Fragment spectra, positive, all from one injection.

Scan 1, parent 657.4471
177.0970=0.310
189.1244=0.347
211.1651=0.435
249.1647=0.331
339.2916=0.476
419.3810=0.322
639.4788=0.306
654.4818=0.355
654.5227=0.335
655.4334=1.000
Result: Not annotated. Elutes at 464 s.

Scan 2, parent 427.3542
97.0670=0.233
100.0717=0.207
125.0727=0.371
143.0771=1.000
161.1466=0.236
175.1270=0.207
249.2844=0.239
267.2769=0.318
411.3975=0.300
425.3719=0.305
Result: No confident match or formula. Elutes at 495 s.

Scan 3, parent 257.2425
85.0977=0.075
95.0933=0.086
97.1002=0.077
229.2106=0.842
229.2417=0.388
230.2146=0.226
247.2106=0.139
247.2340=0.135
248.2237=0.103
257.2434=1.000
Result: Mass differences fit C2H4 to 229.2106. Elutes at 496 s.

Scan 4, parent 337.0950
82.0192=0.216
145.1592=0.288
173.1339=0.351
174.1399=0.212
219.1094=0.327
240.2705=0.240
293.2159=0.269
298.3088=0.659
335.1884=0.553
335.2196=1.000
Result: Not annotated. Elutes at 496 s.

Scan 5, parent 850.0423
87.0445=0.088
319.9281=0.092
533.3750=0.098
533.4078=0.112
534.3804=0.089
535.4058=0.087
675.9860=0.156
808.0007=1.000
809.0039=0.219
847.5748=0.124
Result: Mass differences fit C3H6 to 808.0007. Fragments with one fitting formula: 87.0445 C4H7O2+. Elutes at 513 s.

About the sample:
Species: Homo sapiens
Mass spectrometer: maXis
Preparation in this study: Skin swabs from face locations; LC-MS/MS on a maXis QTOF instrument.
Treatment: Colgate facial cleanser
Time: day 1, 4 hours after first use
Material: facial skin swab
Data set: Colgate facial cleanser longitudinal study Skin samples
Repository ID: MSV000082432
